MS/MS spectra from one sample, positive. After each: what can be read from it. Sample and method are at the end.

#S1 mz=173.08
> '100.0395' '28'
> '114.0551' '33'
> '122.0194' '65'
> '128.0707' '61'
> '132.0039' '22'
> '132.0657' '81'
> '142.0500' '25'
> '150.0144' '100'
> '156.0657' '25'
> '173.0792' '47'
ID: By mass alone: 142.0500 C6H8NO3+, 132.0657 C5H10NO3+, 114.0551 C5H8NO2+, 100.0395 C4H6NO2+. No formula scored well. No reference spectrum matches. It comes off at 67 s.

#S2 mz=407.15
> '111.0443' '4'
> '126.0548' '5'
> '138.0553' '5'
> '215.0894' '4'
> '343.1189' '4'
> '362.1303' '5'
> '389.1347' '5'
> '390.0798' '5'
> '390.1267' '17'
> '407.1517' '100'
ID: No formula scored well. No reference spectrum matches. It comes off at 69 s.

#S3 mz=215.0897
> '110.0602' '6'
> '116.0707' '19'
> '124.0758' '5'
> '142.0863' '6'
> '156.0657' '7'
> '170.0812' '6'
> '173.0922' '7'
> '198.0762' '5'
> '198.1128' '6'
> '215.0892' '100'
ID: No formula scored well. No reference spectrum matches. It comes off at 70 s.

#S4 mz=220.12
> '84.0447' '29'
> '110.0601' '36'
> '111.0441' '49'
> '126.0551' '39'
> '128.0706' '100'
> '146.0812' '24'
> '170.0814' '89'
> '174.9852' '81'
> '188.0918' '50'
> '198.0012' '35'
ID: By mass alone: 84.0447 C4H6NO+. No formula scored well. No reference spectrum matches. It comes off at 68 s.

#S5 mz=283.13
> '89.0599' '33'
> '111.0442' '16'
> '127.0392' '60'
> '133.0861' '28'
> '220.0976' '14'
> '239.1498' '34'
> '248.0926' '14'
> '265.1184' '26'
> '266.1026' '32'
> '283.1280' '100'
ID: By mass alone: 89.0599 C4H9O2+. No formula scored well. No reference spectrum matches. It comes off at 70 s.

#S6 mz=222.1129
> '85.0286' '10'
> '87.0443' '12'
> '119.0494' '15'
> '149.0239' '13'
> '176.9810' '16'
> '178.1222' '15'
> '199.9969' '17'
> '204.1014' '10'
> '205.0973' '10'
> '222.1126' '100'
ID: By mass alone: 87.0443 C4H7O2+, 85.0286 C4H5O2+. No formula scored well. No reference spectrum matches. It comes off at 67 s.

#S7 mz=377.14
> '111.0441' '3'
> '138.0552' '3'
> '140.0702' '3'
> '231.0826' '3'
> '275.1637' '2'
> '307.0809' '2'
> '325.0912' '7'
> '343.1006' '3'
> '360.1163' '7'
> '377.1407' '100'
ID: No formula scored well. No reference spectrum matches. It comes off at 68 s.

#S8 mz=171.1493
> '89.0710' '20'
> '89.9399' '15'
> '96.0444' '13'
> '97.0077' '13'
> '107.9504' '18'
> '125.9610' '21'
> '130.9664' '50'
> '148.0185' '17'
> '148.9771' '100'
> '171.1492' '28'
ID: By mass alone: 89.0710 C3H9N2O+. No formula scored well. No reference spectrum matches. It comes off at 73 s.

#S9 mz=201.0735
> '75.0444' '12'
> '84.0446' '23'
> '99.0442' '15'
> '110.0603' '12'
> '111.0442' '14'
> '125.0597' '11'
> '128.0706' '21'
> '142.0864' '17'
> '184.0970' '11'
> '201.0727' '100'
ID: By mass alone: 84.0446 C4H6NO+, 75.0444 C3H7O2+. No formula scored well. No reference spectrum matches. It comes off at 67 s.

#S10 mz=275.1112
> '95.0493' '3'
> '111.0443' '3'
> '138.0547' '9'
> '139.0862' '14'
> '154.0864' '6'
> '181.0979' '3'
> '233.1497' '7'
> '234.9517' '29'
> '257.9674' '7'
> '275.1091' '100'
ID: No formula scored well. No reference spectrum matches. It comes off at 73 s.

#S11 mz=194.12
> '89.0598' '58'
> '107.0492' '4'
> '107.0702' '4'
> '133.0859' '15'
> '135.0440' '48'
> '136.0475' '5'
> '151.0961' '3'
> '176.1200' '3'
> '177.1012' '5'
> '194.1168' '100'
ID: By mass alone: 89.0598 C4H9O2+. No formula scored well. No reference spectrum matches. It comes off at 72 s.

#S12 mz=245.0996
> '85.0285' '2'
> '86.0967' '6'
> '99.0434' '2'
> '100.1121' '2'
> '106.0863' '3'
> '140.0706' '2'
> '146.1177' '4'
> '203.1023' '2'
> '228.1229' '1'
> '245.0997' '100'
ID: By mass alone: 106.0863 C4H12NO2+, 86.0967 C5H12N+. No formula scored well. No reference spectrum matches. It comes off at 72 s.

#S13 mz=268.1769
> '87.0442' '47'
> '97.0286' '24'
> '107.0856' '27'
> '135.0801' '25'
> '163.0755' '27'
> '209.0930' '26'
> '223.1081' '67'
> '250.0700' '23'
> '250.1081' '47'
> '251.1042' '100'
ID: By mass alone: 107.0856 C8H11+. No formula scored well. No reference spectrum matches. It comes off at 71 s.

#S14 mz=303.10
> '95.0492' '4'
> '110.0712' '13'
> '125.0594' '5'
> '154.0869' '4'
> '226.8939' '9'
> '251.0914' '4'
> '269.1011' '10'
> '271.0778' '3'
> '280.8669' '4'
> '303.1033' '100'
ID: No formula scored well. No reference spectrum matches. It comes off at 73 s.

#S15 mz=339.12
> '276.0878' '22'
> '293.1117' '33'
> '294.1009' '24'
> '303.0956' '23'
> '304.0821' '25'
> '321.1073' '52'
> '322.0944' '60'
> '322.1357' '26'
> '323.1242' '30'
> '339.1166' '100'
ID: No formula scored well. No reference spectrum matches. It comes off at 69 s.

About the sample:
Source given for the study: environmental samples
Mass spectrometer: Q Exactive
Preparation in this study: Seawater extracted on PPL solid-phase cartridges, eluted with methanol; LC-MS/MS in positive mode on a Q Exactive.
Run details: extract: PPL solid-phase extraction; material: seawater dissolved organic matter; method: positive mode
Study: Marine DOM Hawaii K-Bay Survey
Keywords: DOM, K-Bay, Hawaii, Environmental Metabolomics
